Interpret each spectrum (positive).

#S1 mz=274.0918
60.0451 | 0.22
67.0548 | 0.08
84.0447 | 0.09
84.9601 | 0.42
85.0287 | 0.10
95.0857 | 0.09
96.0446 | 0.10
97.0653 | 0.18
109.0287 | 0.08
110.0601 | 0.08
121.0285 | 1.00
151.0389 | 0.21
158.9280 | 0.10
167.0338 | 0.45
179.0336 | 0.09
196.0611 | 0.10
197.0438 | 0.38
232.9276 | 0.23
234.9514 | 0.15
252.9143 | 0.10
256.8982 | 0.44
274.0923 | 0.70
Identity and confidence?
[M+H-H2O]+ of C11H17NO8; a weak lead is 5-N-Acetyl-2-deoxy-2,3-didehydro-neuraminic acid, CC(=O)NC1C(O)C=C(C(=O)O)OC1C(O)C(O)CO or something close to it. Confidence 0.51. RT 100 s.
Ranked candidates: 5-N-Acetyl-2-deoxy-2,3-didehydro-neuraminic acid, CC(=O)NC1C(O)C=C(C(=O)O)OC1C(O)C(O)CO as [M+H-H2O]+ (0.41); N-acetylneuraminate, CC(=O)NC1C(O)CC(O)(C(=O)O)OC1C(O)C(O)CO as [M+H-2H2O]+ (0.24); CC(=O)NC1C2CC(O)(OC1C(O)C(O)CO)C(=O)O2 as [M+H-H2O]+ (0.07); other (0.28)
Peak assignments: 274.0923 = C11H16NO7+ precursor; 196.0611 = C9H10NO4+; 179.0336 = C9H7O4+; 167.0338 = C8H7O4+; 151.0389 = C8H7O3+; 121.0285 = C7H5O2+; 110.0601 = C6H8NO+; 109.0287 = C6H5O2+; 97.0653 = C6H9O+; 96.0446 = C5H6NO+; 95.0857 = C7H11+; 85.0287 = C4H5O2+; 84.0447 = C4H6NO+; 67.0548 = C5H7+; 60.0451 = C2H6NO+

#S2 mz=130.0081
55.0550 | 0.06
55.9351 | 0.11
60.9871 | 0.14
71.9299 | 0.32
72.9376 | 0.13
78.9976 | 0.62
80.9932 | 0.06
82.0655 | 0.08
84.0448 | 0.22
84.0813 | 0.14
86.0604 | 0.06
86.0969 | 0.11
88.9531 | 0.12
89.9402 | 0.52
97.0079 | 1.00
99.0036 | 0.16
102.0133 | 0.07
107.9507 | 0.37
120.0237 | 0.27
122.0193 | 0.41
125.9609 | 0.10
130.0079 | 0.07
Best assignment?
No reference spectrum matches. Formula: undetermined. RT 101 s.

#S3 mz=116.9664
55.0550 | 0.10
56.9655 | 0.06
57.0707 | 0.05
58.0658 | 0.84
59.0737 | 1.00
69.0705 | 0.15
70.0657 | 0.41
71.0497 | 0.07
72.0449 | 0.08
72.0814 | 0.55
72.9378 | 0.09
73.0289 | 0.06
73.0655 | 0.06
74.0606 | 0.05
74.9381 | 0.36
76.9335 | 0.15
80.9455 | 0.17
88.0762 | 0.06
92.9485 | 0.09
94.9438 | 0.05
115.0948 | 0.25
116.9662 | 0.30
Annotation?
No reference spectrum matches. Formula: undetermined. Mass differences fit 2 H2O to 80.9455. RT 101 s.

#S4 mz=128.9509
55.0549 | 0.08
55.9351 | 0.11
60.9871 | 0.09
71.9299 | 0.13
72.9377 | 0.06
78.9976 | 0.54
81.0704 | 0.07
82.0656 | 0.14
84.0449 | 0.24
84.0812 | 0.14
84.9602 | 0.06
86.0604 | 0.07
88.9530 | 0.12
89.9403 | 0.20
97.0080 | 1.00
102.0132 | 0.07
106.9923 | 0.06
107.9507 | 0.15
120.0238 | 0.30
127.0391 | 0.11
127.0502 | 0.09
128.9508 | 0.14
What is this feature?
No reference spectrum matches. Formula: undetermined. RT 101 s.

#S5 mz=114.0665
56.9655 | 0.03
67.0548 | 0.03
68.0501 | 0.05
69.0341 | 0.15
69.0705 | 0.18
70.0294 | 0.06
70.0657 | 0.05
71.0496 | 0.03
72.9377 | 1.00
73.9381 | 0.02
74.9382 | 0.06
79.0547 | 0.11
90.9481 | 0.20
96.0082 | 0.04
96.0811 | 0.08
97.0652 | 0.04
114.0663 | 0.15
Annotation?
Tentative composition C4H8N3O+. RT 101 s.

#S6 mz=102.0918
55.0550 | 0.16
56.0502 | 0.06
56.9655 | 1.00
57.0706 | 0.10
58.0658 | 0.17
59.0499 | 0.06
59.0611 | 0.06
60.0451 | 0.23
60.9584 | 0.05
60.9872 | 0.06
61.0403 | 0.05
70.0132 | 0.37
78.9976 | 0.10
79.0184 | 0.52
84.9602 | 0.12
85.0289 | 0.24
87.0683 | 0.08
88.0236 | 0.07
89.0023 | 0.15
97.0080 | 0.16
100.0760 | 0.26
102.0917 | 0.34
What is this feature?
Tentative composition C5H12NO+. Much of the strong signal is not assigned to this ion. RT 101 s.

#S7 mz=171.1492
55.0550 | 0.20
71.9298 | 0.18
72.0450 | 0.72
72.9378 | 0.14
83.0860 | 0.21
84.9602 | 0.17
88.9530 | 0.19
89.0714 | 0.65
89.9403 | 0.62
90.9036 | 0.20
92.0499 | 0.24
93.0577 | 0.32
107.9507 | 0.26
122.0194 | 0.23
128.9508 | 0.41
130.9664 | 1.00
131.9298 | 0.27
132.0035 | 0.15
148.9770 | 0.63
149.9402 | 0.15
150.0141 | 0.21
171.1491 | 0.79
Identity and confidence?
Tentative composition C9H19N2O+. A better scan would help confirm this. RT 102 s.

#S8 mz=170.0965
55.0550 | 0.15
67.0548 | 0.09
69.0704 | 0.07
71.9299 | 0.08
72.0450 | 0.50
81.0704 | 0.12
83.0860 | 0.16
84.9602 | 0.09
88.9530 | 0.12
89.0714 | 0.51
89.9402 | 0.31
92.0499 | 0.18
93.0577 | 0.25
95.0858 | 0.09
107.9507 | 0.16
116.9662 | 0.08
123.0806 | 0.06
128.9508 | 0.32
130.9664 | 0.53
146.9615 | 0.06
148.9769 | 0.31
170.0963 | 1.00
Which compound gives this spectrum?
Tentative composition C12H12N+. Much of the strong signal is not assigned to this ion. RT 102 s.

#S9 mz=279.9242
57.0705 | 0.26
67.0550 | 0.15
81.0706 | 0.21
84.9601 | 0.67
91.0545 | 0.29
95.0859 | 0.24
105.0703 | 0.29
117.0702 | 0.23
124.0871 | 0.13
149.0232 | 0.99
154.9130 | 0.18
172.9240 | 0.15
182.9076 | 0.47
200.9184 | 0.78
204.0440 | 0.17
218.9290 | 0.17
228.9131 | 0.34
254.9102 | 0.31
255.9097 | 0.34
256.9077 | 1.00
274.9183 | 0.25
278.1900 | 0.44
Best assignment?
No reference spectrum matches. Formula: undetermined. Small ions: 67.0550 C5H7+, 57.0705 C4H9+. RT 102 s.

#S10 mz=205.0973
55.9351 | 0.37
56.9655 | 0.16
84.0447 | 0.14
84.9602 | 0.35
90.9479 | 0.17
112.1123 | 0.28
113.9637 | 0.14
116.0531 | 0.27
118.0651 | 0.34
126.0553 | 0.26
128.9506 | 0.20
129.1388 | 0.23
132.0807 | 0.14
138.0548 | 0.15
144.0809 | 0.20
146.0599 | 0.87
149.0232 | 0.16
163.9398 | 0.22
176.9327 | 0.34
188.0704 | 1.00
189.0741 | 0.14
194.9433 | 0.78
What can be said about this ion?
[M+H]+ of C11H12N2O2; a weak lead is Tryptophan, NC(Cc1c[nH]c2ccccc12)C(=O)O or something close to it. RT 103 s.

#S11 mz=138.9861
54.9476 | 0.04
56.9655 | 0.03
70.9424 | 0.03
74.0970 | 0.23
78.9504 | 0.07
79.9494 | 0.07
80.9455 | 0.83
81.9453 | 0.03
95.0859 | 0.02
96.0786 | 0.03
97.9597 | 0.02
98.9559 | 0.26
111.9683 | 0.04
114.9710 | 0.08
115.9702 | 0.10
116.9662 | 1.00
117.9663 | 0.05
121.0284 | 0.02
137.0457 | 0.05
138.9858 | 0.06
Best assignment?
Reads as inorganic or metal-containing ion. Confidence 0.80. RT 103 s.

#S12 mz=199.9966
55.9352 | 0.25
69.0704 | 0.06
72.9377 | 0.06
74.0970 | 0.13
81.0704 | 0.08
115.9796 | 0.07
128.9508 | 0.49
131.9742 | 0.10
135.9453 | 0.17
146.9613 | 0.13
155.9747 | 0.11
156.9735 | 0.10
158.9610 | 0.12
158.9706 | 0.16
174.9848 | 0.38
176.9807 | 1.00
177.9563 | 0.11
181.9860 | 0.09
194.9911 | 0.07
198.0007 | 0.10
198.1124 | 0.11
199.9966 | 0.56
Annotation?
Reads as inorganic or metal-containing ion. Confidence 0.80. RT 103 s.

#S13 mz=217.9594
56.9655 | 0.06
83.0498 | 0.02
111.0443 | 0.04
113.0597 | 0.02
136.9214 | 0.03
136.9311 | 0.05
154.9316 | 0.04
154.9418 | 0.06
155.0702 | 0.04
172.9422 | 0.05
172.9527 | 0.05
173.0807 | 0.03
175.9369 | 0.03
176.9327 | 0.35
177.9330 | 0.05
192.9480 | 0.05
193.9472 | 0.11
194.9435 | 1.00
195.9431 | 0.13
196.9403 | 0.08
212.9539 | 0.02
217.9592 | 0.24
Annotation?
Reads as inorganic or metal-containing ion. Confidence 0.80. RT 103 s.

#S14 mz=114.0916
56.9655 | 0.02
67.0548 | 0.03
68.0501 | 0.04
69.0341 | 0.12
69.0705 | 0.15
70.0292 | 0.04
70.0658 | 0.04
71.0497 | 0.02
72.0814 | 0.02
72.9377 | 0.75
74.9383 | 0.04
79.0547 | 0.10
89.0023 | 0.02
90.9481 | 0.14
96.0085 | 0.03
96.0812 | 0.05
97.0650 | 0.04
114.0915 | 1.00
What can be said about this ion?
Tentative composition C6H12NO+. RT 103 s.

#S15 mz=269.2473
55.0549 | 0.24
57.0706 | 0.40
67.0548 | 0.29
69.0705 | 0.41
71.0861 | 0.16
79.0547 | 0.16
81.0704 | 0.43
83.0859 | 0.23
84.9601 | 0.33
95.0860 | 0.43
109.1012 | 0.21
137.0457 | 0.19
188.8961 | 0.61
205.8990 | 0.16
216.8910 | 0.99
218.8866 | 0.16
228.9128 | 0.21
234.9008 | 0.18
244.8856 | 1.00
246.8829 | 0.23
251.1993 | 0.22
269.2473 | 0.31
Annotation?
Composition C17H33O2+; not identified further. Much of the strong signal is not assigned to this ion. RT 103 s.

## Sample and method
Acquired on: Q Exactive
Sample: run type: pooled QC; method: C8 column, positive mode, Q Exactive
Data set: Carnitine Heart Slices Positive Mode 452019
